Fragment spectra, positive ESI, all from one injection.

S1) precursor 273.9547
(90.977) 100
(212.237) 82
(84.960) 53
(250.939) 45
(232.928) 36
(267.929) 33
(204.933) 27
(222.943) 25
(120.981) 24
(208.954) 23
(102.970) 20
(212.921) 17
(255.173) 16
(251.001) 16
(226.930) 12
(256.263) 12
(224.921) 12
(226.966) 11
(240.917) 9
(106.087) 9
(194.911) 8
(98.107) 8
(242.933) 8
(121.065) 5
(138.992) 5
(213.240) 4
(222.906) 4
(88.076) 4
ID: Likely inorganic or metal-containing ion. (p = 0.80). Retention time: 3.5 min.

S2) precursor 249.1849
(161.096) 100 (C11H13O+ loss of C5H12O)
(150.068) 34 (C9H10O2+•)
(160.125) 11 (C12H16+•)
(162.099) 10
(176.120) 7
(133.101) 3
ID: C16H25O2+; most likely C16H24O2 as [M+H]+. No structure assigned. (p = 0.86). Retention time: 3.5 min.

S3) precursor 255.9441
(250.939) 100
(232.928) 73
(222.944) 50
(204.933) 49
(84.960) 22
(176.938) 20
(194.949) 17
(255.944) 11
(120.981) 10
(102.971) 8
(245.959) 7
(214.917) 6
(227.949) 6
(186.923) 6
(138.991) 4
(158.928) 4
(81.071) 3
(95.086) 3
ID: Likely inorganic or metal-containing ion. (p = 0.80). Retention time: 3.5 min.

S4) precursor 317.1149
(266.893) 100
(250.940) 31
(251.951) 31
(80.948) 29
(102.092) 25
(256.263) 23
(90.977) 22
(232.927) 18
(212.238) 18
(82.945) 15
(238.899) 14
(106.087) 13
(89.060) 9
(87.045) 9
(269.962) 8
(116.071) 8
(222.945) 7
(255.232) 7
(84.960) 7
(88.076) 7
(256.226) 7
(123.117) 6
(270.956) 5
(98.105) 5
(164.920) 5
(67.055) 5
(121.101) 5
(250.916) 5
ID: Small ions: 116.071 C5H10NO2+, 106.087 C4H12NO2+, 102.092 C5H12NO+, 89.060 C4H9O2+, 88.076 C4H10NO+, 87.045 C4H7O2+. No confident formula. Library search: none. Retention time: 3.6 min.

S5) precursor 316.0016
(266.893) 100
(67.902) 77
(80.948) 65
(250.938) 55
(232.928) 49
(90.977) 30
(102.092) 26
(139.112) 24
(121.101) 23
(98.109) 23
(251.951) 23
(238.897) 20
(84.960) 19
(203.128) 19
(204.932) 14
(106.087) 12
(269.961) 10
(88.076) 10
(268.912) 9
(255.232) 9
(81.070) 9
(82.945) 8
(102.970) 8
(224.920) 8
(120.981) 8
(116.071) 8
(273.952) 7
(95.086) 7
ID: Small ions: 106.087 C4H12NO2+, 102.092 C5H12NO+, 95.086 C7H11+, 88.076 C4H10NO+, 81.070 C6H9+. No confident formula. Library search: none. Retention time: 3.5 min.

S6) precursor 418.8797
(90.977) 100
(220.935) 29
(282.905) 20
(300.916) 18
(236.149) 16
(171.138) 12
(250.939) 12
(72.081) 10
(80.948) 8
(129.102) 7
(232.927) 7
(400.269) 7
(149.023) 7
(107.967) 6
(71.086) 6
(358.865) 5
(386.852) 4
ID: Likely inorganic or metal-containing ion. (p = 0.80). Retention time: 3.5 min.

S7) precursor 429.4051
(121.065) 100 (C8H9O+)
(338.341) 90 (C22H44NO+ loss of C3H9NO2)
(321.314) 40
(138.091) 39 (C8H12NO+)
(303.305) 36 (C22H39+)
(97.102) 30 (C7H13+)
(91.058) 29
(359.028) 27
(250.938) 26
(83.086) 25 (C6H11+)
(111.117) 23 (C8H15+)
(232.928) 22
(135.117) 20 (C10H15+)
(95.086) 20 (C7H11+)
(109.102) 19 (C8H13+)
(80.948) 17
(121.102) 16 (C9H13+)
(81.070) 16 (C6H9+)
(114.092) 15 (C6H12NO+)
(116.071) 15 (C5H10NO2+)
(90.977) 15
(339.344) 15
(167.055) 14
(125.133) 14 (C9H17+)
(149.133) 14 (C11H17+)
(89.060) 13
(123.117) 13
(71.086) 12 (C5H11+)
ID: Ion formula probably C25H53N2O3+. A better scan would help confirm this. (p = 0.70). Retention time: 3.5 min.

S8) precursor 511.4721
(71.086) 100 (C5H11+)
(85.102) 83 (C6H13+)
(129.055) 73 (C6H9O3+)
(57.071) 72 (C4H9+)
(147.065) 67 (C6H11O4+)
(101.060) 51 (C5H9O2+)
(111.044) 33 (C6H7O2+)
(89.060) 19
(80.948) 18
(99.117) 12 (C7H15+)
(90.977) 11
(250.939) 10
(113.133) 8 (C8H17+)
(133.086) 8
(107.967) 6
(82.945) 5
(232.928) 5
(282.904) 5
ID: Composition C32H63O4+; not identified further. Likely class: Fatty Acyls. A better scan would help confirm this. (p = 0.95). Retention time: 3.6 min.

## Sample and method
Organism: Mus musculus
MS platform: Q Exactive Plus
Treatment: imidacloprid
Strain: Neuro-2a
Material: cells
Title: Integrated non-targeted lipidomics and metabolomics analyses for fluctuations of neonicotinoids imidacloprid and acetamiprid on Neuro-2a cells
